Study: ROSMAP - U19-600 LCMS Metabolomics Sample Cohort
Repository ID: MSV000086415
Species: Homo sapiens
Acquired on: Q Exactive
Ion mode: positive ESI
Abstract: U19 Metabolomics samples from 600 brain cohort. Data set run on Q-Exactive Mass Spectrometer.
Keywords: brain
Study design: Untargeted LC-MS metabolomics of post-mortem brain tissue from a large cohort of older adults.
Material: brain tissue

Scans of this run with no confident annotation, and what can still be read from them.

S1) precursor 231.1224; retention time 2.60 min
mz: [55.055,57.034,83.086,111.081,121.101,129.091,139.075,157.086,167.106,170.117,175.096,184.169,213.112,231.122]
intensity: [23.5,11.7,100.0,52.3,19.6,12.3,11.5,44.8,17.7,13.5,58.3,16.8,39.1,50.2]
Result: Likely formula C11H18O5 ([M+H]+, ion C11H19O5+).
Structure candidates for C11H18O5 [M+H]+, most likely first: 28% 8-(oxiran-2-ylmethoxy)-8-oxooctanoic acid, O=C(O)CCCCCCC(=O)OCC1CO1; 72% something else
Peak formulas, by exact mass: 231.122 C11H19O5+ precursor; 213.112 C11H17O4+ (H2O lost); 175.096 C8H15O4+ (C3H4O lost); 167.106 C10H15O2+ (CH2O2 + H2O lost); 157.086 C8H13O3+ (C3H6O2 lost); 139.075 C8H11O2+ (C3H8O3 lost); 129.091 C7H13O2+ (C4H6O3 lost); 121.101 C9H13+ (C2H6O5 lost); 111.081 C7H11O+ (C4H8O4 lost); 83.086 C6H11+ (C5H8O5 lost); 57.034 C3H5O+ (C8H14O4 lost); 55.055 C4H7+ (C7H12O5 lost)

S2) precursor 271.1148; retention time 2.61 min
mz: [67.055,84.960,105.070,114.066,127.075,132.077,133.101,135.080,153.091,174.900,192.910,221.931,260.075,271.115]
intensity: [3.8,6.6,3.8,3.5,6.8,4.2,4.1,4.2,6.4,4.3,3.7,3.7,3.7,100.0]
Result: The ion is C11H20NaO6+. Another ion of the same compound would help confirm this.

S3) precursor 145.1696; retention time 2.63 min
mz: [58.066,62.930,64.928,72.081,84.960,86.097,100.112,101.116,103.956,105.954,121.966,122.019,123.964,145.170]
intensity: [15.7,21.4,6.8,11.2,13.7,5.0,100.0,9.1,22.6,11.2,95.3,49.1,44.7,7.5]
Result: Likely formula C8H20N2 ([M+H]+, ion C8H21N2+). Some main peaks are unassigned, so the spectrum may be mixed.

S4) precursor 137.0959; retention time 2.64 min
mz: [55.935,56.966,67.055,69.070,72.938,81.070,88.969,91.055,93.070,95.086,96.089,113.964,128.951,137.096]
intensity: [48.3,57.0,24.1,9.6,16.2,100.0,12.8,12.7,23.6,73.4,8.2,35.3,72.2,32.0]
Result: Likely formula C9H12O ([M+H]+, ion C9H13O+).

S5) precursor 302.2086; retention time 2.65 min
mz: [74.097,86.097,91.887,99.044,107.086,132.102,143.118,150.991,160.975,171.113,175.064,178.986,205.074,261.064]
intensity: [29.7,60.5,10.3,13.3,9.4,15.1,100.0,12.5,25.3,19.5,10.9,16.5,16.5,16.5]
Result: By mass alone: 171.113 C8H15N2O2+, 143.118 C7H15N2O+, 132.102 C6H14NO2+, 107.086 C8H11+, 99.044 C5H7O2+, 86.097 C5H12N+, 74.097 C4H12N+. Possible markers: 86.097 (leucine or isoleucine immonium).

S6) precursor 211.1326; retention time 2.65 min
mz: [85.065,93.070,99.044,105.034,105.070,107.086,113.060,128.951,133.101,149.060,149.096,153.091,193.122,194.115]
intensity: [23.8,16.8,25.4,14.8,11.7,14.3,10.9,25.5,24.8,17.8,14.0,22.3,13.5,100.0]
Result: Likely formula C12H18O3 ([M+H]+, ion C12H19O3+).
Peak formulas, by exact mass: 193.122 C12H17O2+ (H2O lost); 153.091 C9H13O2+ (C3H6O lost); 149.096 C10H13O+ (C2H6O2 lost); 149.060 C9H9O2+ (C3H10O lost); 133.101 C10H13+ (C2H6O3 lost); 113.060 C6H9O2+ (C6H10O lost); 107.086 C8H11+ (C4H8O3 lost); 105.070 C8H9+ (C4H10O3 lost); 105.034 C7H5O+ (C5H14O2 lost); 99.044 C5H7O2+ (C7H12O lost); 93.070 C7H9+ (C5H10O3 lost); 85.065 C5H9O+ (C7H10O2 lost)

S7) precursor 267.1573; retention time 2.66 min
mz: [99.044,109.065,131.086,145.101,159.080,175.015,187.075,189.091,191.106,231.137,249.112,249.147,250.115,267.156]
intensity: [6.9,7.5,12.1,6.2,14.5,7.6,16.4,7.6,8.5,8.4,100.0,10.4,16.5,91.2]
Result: Tentative composition C13H24NaO4+. This scan alone may not settle the call.

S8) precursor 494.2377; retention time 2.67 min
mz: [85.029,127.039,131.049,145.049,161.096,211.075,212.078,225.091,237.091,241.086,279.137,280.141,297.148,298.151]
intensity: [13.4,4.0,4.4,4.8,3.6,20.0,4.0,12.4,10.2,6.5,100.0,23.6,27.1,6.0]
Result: Likely formula C25H32O9 ([M+NH4]+, ion C25H36NO9+).

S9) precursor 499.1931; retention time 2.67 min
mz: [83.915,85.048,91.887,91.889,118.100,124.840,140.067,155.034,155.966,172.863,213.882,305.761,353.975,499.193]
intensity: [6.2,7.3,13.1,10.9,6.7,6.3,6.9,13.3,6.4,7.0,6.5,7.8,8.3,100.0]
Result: The ion is C25H32NaO9+. Another ion of the same compound would help confirm this.

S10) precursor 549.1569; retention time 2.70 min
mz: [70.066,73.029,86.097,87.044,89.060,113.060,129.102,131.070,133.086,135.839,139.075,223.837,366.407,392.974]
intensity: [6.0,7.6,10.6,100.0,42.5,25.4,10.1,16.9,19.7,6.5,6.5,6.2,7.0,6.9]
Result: By mass alone: 133.086 C6H13O3+, 131.070 C6H11O3+, 113.060 C6H9O2+, 89.060 C4H9O2+, 87.044 C4H7O2+, 86.097 C5H12N+. Possible markers: 133.086 (polyethylene glycol unit), 89.060 (polyethylene glycol unit).

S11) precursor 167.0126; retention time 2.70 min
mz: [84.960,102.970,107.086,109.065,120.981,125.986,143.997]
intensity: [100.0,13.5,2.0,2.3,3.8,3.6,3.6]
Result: Likely inorganic or metal-containing ion.

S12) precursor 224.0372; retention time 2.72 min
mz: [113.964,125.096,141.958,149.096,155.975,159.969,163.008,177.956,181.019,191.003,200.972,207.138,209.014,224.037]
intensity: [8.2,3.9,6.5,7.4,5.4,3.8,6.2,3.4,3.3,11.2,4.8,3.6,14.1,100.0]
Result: Likely formula C10H9NO3S ([M+H]+, ion C10H10NO3S+).
Peak formulas, by exact mass: 224.037 C10H10NO3S+ precursor; 209.014 C9H7NO3S+•; 191.003 C9H5NO2S+•; 181.019 C8H7NO2S+•; 163.008 C8H5NOS+•; 113.964 C3NO2S+ (C7H10O lost)

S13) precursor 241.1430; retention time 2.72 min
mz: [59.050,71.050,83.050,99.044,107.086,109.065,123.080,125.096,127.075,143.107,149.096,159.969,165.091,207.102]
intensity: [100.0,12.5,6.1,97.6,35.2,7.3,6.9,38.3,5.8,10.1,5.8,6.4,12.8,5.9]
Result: Likely formula C13H20O4 ([M+H]+, ion C13H21O4+).
Structure candidates for C13H20O4 [M+H]+, most likely first: 13% 6,6-dimethylundecane-2,5,7,10-tetrone, CC(=O)CCC(=O)C(C)(C)C(=O)CCC(C)=O (in silico); 8% tridecane-2,5,9,12-tetrone, CC(=O)CCC(=O)CCCC(=O)CCC(C)=O; 3% CC12CCC3(OO1)C(C)(C)CCC(=O)C3(C)O2; 76% something else
Peak formulas, by exact mass: 207.102 C12H15O3+ (CH6O lost); 165.091 C10H13O2+ (C3H8O2 lost); 149.096 C10H13O+ (C3H8O3 lost); 143.107 C8H15O2+ (C5H6O2 lost); 127.075 C7H11O2+ (C6H10O2 lost); 125.096 C8H13O+ (C5H8O3 lost); 123.080 C8H11O+ (C5H10O3 lost); 109.065 C7H9O+ (C6H12O3 lost); 107.086 C8H11+ (C5H10O4 lost); 99.044 C5H7O2+ (C8H14O2 lost); 83.050 C5H7O+ (C8H14O3 lost); 71.050 C4H7O+ (C9H14O3 lost); 59.050 C3H7O+ (C10H14O3 lost)

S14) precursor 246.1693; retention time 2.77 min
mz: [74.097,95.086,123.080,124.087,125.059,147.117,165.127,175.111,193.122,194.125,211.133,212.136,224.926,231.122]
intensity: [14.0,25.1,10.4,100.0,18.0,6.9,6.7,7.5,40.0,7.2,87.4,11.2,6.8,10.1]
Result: Likely formula C12H20O4 ([M+NH4]+, ion C12H24NO4+).
Peak formulas, by exact mass: 211.133 C12H19O3+ (H2O + NH3 lost); 193.122 C12H17O2+ (2 H2O + NH3 lost); 175.111 C12H15O+ (H9NO3 lost); 165.127 C11H17O+ (CH7NO3 lost); 147.117 C11H15+ (CH9NO4 lost); 125.059 C7H9O2+ (C5H15NO2 lost); 123.080 C8H11O+ (C4H13NO3 lost); 95.086 C7H11+ (C5H13NO4 lost)

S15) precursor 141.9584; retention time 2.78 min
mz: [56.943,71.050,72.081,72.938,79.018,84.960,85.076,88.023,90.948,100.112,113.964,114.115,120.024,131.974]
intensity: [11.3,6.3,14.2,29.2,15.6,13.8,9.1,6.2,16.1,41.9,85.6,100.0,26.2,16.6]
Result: Probably not a sample metabolite as such: iron adduct ion, FeC3H4NO2+. This scan alone may not settle the call.
